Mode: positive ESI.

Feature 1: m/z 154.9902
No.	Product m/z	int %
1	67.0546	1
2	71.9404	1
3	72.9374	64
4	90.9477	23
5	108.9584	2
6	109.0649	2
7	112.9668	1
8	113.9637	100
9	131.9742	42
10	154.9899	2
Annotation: Likely inorganic or metal-containing ion. RT = 2.6 min

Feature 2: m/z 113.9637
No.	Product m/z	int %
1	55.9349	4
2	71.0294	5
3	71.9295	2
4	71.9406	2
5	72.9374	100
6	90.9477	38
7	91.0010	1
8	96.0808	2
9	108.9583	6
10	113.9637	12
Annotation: Likely iron adduct ion: FeC2H4NO+. RT = 3.0 min

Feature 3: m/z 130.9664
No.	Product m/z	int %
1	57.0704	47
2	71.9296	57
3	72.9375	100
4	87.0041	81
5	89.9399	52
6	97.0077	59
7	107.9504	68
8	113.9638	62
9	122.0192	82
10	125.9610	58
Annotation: Likely iron adduct ion: FeC2H5NO2+. RT = 3.1 min

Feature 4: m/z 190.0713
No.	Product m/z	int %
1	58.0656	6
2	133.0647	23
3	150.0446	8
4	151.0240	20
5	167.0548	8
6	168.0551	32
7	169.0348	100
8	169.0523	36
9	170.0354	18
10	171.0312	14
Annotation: Likely siloxane background ion. A better scan would help confirm this. RT = 2.9 min

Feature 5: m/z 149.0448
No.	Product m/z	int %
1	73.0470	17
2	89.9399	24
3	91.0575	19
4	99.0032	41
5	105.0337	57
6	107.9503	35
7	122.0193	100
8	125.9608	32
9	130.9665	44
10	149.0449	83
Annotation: No annotation. RT = 2.9 min

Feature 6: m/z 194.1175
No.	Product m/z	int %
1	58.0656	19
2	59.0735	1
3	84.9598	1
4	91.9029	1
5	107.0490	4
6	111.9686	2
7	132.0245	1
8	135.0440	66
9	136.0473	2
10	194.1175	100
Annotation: [M]+ of C11H16NO2; best candidate, uncertain: (4-carboxyphenyl)methyl-trimethylazanium, C[N+](C)(C)Cc1ccc(C(=O)O)cc1. RT = 3.1 min.
Peak formulas, by exact mass: m/z 194.1175 precursor; m/z 135.0440 C8H7O2+ (loss of C3H9N); m/z 107.0490 C7H7O+ (loss of C4H9NO); m/z 58.0656 C3H8N+ (loss of C8H8O2)
Structure candidates for C11H16NO2 [M]+, most likely first: (4-carboxyphenyl)methyl-trimethylazanium, C[N+](C)(C)Cc1ccc(C(=O)O)cc1 (0.58); (3-carboxyphenyl)methyl-trimethylazanium, C[N+](C)(C)Cc1cccc(C(=O)O)c1 (0.06); none of these (0.36)

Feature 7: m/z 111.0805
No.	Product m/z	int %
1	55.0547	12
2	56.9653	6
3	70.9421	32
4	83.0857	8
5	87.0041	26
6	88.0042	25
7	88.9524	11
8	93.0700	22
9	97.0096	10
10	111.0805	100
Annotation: Ion formula probably C7H11O+. This spectrum alone may not be enough to confirm it. RT = 2.7 min

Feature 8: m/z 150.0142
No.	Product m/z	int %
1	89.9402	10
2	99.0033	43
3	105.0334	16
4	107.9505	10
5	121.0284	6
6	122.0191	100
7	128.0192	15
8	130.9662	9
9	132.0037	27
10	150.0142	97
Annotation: Precursor loses H2O to 132.0037, CO to 122.0191. RT = 2.8 min

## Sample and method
Instrument: Q Exactive
Study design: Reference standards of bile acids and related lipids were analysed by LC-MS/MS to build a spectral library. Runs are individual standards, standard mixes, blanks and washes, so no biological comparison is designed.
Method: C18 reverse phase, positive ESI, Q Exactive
Run type: standard
Title: ONR Primary Bile acids
Accession: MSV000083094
